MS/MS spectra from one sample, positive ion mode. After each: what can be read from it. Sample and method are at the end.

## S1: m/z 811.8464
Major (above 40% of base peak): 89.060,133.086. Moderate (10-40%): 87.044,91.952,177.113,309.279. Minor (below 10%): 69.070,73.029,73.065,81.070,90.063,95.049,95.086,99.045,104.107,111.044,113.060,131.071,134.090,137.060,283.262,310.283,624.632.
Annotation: Small ions: 104.107 C5H14NO+, 89.060 C4H9O2+, 87.044 C4H7O2+, 73.029 C3H5O2+. Possible markers: 89.060 (polyethylene glycol unit). The spectrum may be mixed. Elutes at 2.7 min. Energy setting: 27.5.

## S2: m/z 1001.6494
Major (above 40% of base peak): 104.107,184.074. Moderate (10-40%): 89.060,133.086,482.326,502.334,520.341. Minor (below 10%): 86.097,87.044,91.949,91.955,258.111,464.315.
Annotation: Small ions: 104.107 C5H14NO+, 89.060 C4H9O2+, 87.044 C4H7O2+, 86.097 C5H12N+. Possible markers: 104.107 (choline), 89.060 (polyethylene glycol unit). Elutes at 2.7 min. Energy setting: 27.5.

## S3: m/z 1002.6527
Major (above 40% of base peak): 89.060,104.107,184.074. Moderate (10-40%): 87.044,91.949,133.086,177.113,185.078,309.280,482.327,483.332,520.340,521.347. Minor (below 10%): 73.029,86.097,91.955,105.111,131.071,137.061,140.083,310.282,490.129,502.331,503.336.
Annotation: Small ions: 104.107 C5H14NO+, 89.060 C4H9O2+, 87.044 C4H7O2+, 86.097 C5H12N+. Possible markers: 104.107 (choline), 89.060 (polyethylene glycol unit). Elutes at 2.7 min. Energy setting: 27.5.

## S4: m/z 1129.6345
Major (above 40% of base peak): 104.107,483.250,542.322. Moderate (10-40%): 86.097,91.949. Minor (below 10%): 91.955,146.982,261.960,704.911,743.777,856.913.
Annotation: Small ions: 104.107 C5H14NO+, 86.097 C5H12N+. Possible markers: 104.107 (choline). Elutes at 2.7 min. Energy setting: 27.5.

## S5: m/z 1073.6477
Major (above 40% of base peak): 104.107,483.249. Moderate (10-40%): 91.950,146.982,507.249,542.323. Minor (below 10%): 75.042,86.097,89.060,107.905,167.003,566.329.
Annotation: Small ions: 104.107 C5H14NO+, 89.060 C4H9O2+, 86.097 C5H12N+. Possible markers: 104.107 (choline). Elutes at 2.7 min. Energy setting: 27.5.

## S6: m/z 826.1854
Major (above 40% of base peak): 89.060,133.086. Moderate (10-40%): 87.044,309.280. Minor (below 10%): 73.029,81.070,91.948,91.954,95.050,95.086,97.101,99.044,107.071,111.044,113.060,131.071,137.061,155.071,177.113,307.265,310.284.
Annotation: Small ions: 107.071 C4H11O3+, 89.060 C4H9O2+, 87.044 C4H7O2+, 73.029 C3H5O2+. Possible markers: 89.060 (polyethylene glycol unit). Elutes at 2.7 min. Energy setting: 27.5.

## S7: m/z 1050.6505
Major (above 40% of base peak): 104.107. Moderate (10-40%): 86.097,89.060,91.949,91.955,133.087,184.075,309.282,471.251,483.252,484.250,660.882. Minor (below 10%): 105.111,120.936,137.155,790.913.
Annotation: Small ions: 104.107 C5H14NO+, 89.060 C4H9O2+, 86.097 C5H12N+. Possible markers: 104.107 (choline), 89.060 (polyethylene glycol unit). Elutes at 2.7 min. Energy setting: 27.5.

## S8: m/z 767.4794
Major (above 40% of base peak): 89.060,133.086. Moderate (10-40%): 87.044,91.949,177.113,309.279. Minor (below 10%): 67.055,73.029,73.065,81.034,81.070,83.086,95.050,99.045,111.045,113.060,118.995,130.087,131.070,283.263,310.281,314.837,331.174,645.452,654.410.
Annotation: Small ions: 89.060 C4H9O2+, 87.044 C4H7O2+, 73.029 C3H5O2+. Possible markers: 89.060 (polyethylene glycol unit). The spectrum may be mixed. Elutes at 2.7 min. Energy setting: 27.5.

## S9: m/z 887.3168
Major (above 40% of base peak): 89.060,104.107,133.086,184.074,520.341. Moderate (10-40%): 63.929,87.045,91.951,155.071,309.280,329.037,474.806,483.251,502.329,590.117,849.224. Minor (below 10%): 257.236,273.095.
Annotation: Small ions: 104.107 C5H14NO+, 89.060 C4H9O2+, 87.045 C4H7O2+. Possible markers: 104.107 (choline), 89.060 (polyethylene glycol unit). Elutes at 2.8 min. Energy setting: 27.5.

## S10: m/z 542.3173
Major (above 40% of base peak): 104.107 [C5H14NO+],483.250 [C23H41NaO7P+ (loss of C3H9N)]. Moderate (10-40%): 86.097 [C5H12N+],146.982 [C2H5NaO4P+]. Minor (below 10%): 91.952,337.275,542.323 [C26H50NNaO7P+ precursor].
Annotation: Ion C26H50NNaO7P+, likely [M+Na]+ of C26H50NO7P; structure open. Elutes at 2.9 min. Energy setting: 27.5.

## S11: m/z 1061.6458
Major (above 40% of base peak): 104.107 [C5H14NO+],483.250. Moderate (10-40%): 86.097 [C5H12N+],89.060,146.982 [C2H5NaO4P+],459.249,507.252,518.326,542.322. Minor (below 10%): 87.044 [C4H7O2+],91.949,91.954,133.087,163.212,309.279,310.280,507.323,566.323,734.628.
Annotation: Tentatively the lipid LPC 18:2 (C26H50NO7P, [2M+Na]+). Another ion of the same compound would help confirm this. Elutes at 2.9 min. Energy setting: 27.5.

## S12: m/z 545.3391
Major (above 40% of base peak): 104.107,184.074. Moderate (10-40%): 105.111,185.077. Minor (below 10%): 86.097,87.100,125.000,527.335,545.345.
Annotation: Small ions: 104.107 C5H14NO+, 86.097 C5H12N+. Possible markers: 104.107 (choline). Elutes at 2.9 min. Energy setting: 27.5.

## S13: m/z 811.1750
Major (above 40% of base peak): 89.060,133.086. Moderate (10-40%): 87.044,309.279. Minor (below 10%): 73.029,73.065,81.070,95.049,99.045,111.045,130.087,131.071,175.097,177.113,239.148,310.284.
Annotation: Small ions: 89.060 C4H9O2+, 87.044 C4H7O2+, 81.070 C6H9+, 73.029 C3H5O2+. Possible markers: 89.060 (polyethylene glycol unit). The spectrum may be mixed. Elutes at 2.9 min. Energy setting: 27.5.

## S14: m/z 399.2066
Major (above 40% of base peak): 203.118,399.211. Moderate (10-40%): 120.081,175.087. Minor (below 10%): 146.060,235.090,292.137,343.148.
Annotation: Formula candidates: C23H31N2O2S+ 0.11. Small ions: 120.081 C8H10N+. Possible markers: 120.081 (phenylalanine immonium). Elutes at 2.9 min. Energy setting: 27.5.

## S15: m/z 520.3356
Major (above 40% of base peak): 104.107 [C5H14NO+],184.074 [C5H15NO4P+]. Minor (below 10%): 86.097 [C5H12N+],502.331 [C26H49NO6P+ (loss of H2O)],520.340 [C26H51NO7P+ precursor].
Annotation: Tentatively the lipid LPC 18:2 (C26H50NO7P, [M+H]+). Elutes at 2.9 min. Energy setting: 27.5.

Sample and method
Mass spectrometer: Thermo Q Exactive Orbitrap
Study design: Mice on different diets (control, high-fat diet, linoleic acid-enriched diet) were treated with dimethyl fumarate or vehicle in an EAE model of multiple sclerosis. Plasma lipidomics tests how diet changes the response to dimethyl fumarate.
Run type: pooled QC
Sample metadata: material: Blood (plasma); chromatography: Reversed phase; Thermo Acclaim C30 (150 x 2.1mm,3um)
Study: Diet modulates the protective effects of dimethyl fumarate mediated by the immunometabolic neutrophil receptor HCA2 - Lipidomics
